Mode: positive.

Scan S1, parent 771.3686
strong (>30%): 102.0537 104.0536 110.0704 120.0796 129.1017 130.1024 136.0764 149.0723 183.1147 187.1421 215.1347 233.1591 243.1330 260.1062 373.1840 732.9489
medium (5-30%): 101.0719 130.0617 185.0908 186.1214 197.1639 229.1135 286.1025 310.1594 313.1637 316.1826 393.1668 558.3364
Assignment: Small ions: 136.0764 C8H10NO+, 102.0537 C4H8NO2+, 101.0719 C4H9N2O+. Commonly read as 136.0764 (tyrosine immonium), though other structures fit. Retention time: 347 s.

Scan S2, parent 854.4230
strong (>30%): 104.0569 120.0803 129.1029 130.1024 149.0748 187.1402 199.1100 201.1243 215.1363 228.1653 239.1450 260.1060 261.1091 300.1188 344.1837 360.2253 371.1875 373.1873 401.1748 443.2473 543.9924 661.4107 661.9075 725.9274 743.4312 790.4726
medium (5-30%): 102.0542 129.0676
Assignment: Small ions: 129.1029 C6H13N2O+, 120.0803 C8H10N+, 102.0542 C4H8NO2+. Commonly read as 120.0803 (phenylalanine immonium), though other structures fit. Retention time: 324 s.

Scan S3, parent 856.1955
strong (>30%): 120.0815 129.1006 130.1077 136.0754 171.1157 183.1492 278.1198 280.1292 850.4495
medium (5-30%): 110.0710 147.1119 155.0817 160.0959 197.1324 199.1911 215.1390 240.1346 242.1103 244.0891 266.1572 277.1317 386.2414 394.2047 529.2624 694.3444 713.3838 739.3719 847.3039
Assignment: Small ions: 147.1119 C6H15N2O2+, 120.0815 C8H10N+. Commonly read as 120.0815 (phenylalanine immonium), though other structures fit. Retention time: 452 s.

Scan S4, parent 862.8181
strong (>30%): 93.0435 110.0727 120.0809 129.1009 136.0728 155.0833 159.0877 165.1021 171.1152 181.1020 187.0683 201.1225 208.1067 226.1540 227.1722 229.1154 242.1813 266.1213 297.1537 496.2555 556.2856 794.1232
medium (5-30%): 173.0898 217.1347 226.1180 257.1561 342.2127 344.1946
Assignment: Small ions: 120.0809 C8H10N+. Commonly read as 120.0809 (phenylalanine immonium), though other structures fit. Retention time: 410 s.

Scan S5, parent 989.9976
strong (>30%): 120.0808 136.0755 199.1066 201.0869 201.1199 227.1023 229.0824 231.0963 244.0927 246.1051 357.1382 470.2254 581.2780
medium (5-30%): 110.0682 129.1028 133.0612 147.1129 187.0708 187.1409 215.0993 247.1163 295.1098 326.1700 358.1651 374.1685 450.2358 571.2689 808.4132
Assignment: Small ions: 129.1028 C6H13N2O+, 120.0808 C8H10N+. Commonly read as 120.0808 (phenylalanine immonium), though other structures fit. Retention time: 426 s.

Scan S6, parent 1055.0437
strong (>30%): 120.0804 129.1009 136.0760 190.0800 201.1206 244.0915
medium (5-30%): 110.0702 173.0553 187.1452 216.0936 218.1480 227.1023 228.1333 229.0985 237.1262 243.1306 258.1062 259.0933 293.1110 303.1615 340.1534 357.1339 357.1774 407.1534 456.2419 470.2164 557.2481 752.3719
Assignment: Small ions: 136.0760 C8H10NO+, 120.0804 C8H10N+. Commonly read as 136.0760 (tyrosine immonium), 120.0804 (phenylalanine immonium), though other structures fit. Retention time: 418 s.

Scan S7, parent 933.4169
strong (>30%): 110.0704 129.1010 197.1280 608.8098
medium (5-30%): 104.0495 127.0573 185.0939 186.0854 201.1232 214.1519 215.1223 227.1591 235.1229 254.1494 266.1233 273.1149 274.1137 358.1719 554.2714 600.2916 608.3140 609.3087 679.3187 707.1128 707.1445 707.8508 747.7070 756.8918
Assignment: Neutral losses: C12H20O10 to 609.3087. Small ions: 104.0495 C7H6N+. Retention time: 301 s.

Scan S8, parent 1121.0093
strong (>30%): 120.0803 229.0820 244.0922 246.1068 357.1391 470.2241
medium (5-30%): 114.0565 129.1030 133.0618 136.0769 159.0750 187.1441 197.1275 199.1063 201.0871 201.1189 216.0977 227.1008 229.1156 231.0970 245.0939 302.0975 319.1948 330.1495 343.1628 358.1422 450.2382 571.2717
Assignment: Small ions: 129.1030 C6H13N2O+, 120.0803 C8H10N+. Commonly read as 120.0803 (phenylalanine immonium), though other structures fit. Retention time: 420 s.

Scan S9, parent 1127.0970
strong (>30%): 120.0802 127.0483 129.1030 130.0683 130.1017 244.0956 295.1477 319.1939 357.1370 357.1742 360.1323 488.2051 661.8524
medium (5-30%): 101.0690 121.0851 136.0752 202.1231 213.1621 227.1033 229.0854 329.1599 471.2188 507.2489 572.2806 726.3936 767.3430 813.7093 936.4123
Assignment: Small ions: 129.1030 C6H13N2O+, 120.0802 C8H10N+. Commonly read as 120.0802 (phenylalanine immonium), though other structures fit. Retention time: 427 s.

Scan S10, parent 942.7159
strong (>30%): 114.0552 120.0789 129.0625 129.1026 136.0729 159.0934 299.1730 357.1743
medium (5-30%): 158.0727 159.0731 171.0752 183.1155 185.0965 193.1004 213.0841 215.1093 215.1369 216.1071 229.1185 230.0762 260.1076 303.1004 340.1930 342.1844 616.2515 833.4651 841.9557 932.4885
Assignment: Small ions: 129.1026 C6H13N2O+, 114.0552 C5H8NO2+. Retention time: 419 s.

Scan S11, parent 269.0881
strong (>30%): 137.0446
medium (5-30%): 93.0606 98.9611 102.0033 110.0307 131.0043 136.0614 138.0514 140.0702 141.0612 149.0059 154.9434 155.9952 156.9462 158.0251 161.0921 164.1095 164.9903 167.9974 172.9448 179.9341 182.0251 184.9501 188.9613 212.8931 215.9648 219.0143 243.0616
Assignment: Likely formula C10H12N4O5 ([M+H]+, ion C10H13N4O5+). Much of the strong signal is not assigned to this ion. Retention time: 56 s.

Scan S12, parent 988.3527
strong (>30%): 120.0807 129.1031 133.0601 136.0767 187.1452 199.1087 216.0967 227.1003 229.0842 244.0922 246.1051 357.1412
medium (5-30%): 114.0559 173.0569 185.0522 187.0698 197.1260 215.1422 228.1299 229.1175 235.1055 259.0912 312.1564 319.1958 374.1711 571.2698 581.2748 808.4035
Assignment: Small ions: 136.0767 C8H10NO+, 129.1031 C6H13N2O+, 120.0807 C8H10N+, 114.0559 C5H8NO2+. Commonly read as 136.0767 (tyrosine immonium), 120.0807 (phenylalanine immonium), though other structures fit. Retention time: 420 s.

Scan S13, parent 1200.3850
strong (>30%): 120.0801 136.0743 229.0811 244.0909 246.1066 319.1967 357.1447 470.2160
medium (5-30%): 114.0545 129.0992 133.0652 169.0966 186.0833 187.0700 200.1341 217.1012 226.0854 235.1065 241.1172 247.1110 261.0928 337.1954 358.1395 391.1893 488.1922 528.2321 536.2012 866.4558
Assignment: Small ions: 120.0801 C8H10N+, 114.0545 C5H8NO2+. Commonly read as 120.0801 (phenylalanine immonium), though other structures fit. Retention time: 434 s.

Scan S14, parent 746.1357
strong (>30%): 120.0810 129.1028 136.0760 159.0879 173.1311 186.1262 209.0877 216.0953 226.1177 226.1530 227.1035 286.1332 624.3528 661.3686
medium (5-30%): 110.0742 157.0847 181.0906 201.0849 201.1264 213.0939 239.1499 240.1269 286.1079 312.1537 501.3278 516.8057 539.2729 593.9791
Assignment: Small ions: 129.1028 C6H13N2O+, 120.0810 C8H10N+. Commonly read as 120.0810 (phenylalanine immonium), though other structures fit. Retention time: 335 s.

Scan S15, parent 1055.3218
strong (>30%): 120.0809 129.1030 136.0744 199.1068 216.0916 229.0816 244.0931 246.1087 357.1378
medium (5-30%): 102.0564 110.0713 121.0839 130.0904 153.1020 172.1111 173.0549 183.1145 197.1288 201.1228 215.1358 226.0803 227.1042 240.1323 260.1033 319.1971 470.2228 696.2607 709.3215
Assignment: Small ions: 129.1030 C6H13N2O+, 120.0809 C8H10N+. Commonly read as 120.0809 (phenylalanine immonium), though other structures fit. Retention time: 425 s.

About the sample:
Organism or sample type: Mus musculus
Acquired on: maXis
Preparation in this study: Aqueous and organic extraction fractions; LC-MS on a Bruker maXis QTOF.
Sample metadata: extract: aqueous
Title: Mouse dataset
Repository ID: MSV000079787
